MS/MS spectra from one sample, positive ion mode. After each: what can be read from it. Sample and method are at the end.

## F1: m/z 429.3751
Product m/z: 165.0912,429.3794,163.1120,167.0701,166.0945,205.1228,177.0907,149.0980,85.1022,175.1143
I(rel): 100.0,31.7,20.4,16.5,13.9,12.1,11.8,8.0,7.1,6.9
ion: C10H13O2+,-,C11H15O+,-,-,C13H17O2+,C11H13O2+,-,C6H13+,-
Interpretation: Composition C29H49O2+; not identified further. A better scan would help confirm this. Estimated probability 0.92. It comes off at 6.7 min.
Chance of each structure for C29H48O2 [M+H]+: C=C(C)CCCC(C)CCCC(C)CCCC1(C)CCc2c(C)c(O)c(C)c(C)c2O1, p=30% | C=C(C)C(CCC(C)CCCC(C)C)CCC1(C)CCc2c(C)c(O)c(C)c(C)c2O1, p=3% | not listed, p=67%

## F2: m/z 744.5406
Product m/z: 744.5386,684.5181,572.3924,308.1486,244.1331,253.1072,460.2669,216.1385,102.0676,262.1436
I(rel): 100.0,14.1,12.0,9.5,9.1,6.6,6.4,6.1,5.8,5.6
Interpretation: Losses from the precursor: C2H4O2 to 684.5181. It comes off at 6.7 min.

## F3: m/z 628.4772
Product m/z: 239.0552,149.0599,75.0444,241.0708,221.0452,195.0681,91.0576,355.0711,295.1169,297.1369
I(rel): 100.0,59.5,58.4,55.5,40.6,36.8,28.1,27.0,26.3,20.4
ion: C11H11O6+,C9H9O2+,C3H7O2+,C11H13O6+,C11H9O5+,C13H9NO+•,-,-,C15H19O6+,-
Interpretation: Best ion formula, uncertain: C35H66NO8+. A better scan would help confirm this. Estimated probability 0.66. It comes off at 6.6 min.

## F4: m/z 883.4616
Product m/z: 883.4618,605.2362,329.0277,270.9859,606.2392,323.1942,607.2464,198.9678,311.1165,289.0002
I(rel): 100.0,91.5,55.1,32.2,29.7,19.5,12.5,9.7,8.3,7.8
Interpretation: No annotation. It comes off at 7.0 min.

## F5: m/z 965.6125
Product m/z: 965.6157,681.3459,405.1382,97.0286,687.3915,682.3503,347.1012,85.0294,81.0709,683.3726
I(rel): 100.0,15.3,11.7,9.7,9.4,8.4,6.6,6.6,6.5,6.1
ion: C51H91NaO13P+ (precursor),-,-,C5H5O2+,-,-,C16H21NaO5P+,C4H5O2+,C6H9+,C30H61NaO13P+
Interpretation: Best ion formula, uncertain: C51H91NaO13P+. A better scan would help confirm this. Estimated probability 0.73. It comes off at 6.9 min.

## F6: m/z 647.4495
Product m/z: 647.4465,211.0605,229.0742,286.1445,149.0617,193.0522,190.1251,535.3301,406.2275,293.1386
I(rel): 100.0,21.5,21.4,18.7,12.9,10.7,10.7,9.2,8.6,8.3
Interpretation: Composition C36H64NaO8+; not identified further. A better scan would help confirm this. It comes off at 6.6 min.

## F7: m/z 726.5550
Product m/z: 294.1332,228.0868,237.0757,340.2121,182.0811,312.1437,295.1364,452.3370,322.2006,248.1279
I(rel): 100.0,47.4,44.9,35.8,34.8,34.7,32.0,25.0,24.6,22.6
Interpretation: No annotation. It comes off at 6.6 min.

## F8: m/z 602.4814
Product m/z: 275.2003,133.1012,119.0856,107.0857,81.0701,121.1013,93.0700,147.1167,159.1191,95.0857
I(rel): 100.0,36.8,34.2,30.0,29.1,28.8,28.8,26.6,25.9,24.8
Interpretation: Small ions: 147.1167 C11H15+, 133.1012 C10H13+, 121.1013 C9H13+, 119.0856 C9H11+, 107.0857 C8H11+, 95.0857 C7H11+, 93.0700 C7H9+, 81.0701 C6H9+. It comes off at 6.5 min.

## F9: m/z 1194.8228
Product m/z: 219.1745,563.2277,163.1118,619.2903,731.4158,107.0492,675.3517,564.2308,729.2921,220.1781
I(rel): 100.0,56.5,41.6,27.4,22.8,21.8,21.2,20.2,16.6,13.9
ion: C15H23O+ (piece *Cc1cc(C(C)(C)C)c(O)c(C(C)(C)C)c1),-,C11H15O+,-,C44H59O9+,C7H7O+ hydroxybenzyl,C40H51O9+,-,C41H45O12+,-
Interpretation: [M+NH4]+ of C73H108O12, probably Antioxidant 1010, CC(C)(C)c1cc(CCC(=O)OCC(COC(=O)CCc2cc(C(C)(C)C)c(O)c(C(C)(C)C)c2)(COC(=O)CCc2cc(C(C)(C)C)c(O)c(C(C)(C)C)c2)COC(=O)CCc2cc(C(C)(C)C)c(O)c(C(C)(C)C)c2)cc(C(C)(C)C)c1O. Estimated probability 0.83. It comes off at 7.0 min.
Chance of each structure for C73H108O12 [M+NH4]+: Antioxidant 1010, CC(C)(C)c1cc(CCC(=O)OCC(COC(=O)CCc2cc(C(C)(C)C)c(O)c(C(C)(C)C)c2)(COC(=O)CCc2cc(C(C)(C)C)c(O)c(C(C)(C)C)c2)COC(=O)CCc2cc(C(C)(C)C)c(O)c(C(C)(C)C)c2)cc(C(C)(C)C)c1O, p=83% | not listed, p=17%

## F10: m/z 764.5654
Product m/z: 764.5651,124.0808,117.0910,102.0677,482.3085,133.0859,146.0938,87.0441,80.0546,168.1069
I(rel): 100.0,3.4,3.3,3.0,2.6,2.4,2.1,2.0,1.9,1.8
ion: C42H79NNaO9+ (precursor),-,C6H13O2+,-,C24H45NNaO7+,-,C8H13NNa+,C4H7O2+,-,-
Interpretation: Best ion formula, uncertain: C42H79NNaO9+. A better scan would help confirm this. Estimated probability 0.80. It comes off at 6.8 min.

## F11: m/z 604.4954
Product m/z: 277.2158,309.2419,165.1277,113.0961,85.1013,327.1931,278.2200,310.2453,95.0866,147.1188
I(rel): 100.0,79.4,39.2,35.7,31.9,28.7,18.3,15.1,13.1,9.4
ion: C18H29O2+,C19H33O3+,C11H17O+,C7H13O+,C6H13+,-,-,-,C7H11+,-
Interpretation: Best ion formula, uncertain: C37H66NO5+. It comes off at 6.6 min.

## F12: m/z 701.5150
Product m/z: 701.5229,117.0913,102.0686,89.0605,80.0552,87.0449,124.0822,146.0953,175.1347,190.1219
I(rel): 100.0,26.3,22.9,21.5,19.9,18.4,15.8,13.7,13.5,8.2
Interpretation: Small ions: 117.0913 C6H13O2+, 89.0605 C4H9O2+, 87.0449 C4H7O2+. Possible markers: 89.0605 (polyethylene glycol unit). It comes off at 6.5 min.

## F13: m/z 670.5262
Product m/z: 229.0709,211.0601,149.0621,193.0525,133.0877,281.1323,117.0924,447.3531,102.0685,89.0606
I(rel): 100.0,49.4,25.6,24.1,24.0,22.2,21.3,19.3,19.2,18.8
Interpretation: Small ions: 89.0606 C4H9O2+. Possible markers: 89.0606 (polyethylene glycol unit). It comes off at 6.6 min.

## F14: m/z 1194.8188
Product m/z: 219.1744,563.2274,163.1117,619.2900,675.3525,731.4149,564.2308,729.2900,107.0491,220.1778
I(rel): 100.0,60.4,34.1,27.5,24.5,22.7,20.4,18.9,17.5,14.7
ion: C15H23O+ (piece *Cc1cc(C(C)(C)C)c(O)c(C(C)(C)C)c1),-,C11H15O+,-,C40H51O9+,C44H59O9+,-,C41H45O12+,C7H7O+ hydroxybenzyl,-
Interpretation: [M+NH4]+ of C73H108O12, probably Antioxidant 1010, CC(C)(C)c1cc(CCC(=O)OCC(COC(=O)CCc2cc(C(C)(C)C)c(O)c(C(C)(C)C)c2)(COC(=O)CCc2cc(C(C)(C)C)c(O)c(C(C)(C)C)c2)COC(=O)CCc2cc(C(C)(C)C)c(O)c(C(C)(C)C)c2)cc(C(C)(C)C)c1O. Estimated probability 0.84. It comes off at 6.9 min.
Chance of each structure for C73H108O12 [M+NH4]+: Antioxidant 1010, CC(C)(C)c1cc(CCC(=O)OCC(COC(=O)CCc2cc(C(C)(C)C)c(O)c(C(C)(C)C)c2)(COC(=O)CCc2cc(C(C)(C)C)c(O)c(C(C)(C)C)c2)COC(=O)CCc2cc(C(C)(C)C)c(O)c(C(C)(C)C)c2)cc(C(C)(C)C)c1O, p=84% | not listed, p=16%

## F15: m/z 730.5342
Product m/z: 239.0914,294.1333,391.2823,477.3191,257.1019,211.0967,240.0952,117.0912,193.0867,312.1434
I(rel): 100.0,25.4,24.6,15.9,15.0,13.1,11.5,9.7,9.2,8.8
ion: C12H15O5+,C15H20NO5+,-,-,-,C11H15O4+,-,C6H13O2+,C11H13O3+,-
Interpretation: Best ion formula, uncertain: C40H77NO8P+. A better scan would help confirm this. Estimated probability 0.70. It comes off at 6.6 min.

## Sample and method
Source: Zea mays
Acquired on: Q-Exactive
Preparation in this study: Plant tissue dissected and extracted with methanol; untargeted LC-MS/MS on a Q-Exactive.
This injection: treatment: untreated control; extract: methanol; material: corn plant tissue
Data set: Corn-Bacillus Interaction V
